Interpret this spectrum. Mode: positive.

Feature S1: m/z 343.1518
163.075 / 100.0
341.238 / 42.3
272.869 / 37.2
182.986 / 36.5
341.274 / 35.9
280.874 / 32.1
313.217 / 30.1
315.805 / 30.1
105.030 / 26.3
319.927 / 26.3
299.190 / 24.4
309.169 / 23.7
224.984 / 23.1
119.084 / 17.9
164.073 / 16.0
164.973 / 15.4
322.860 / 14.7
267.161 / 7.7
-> Ion formula probably C20H23O5+. This scan alone may not settle the call. Much of the strong signal is not assigned to this ion. RT 1.1 min.

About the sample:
Source: Pan troglodytes
Instrument: maXis
Preparation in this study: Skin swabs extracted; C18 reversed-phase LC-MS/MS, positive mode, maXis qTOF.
Study design: Skin swabs from Hadza people and from chimpanzees, plus environmental items such as repellents, were profiled by untargeted LC-MS/MS. The design compares skin of different body sites and species against control blanks.
Sample metadata: material: skin swab; method: C18 reversed-phase, positive mode, maXis
Project: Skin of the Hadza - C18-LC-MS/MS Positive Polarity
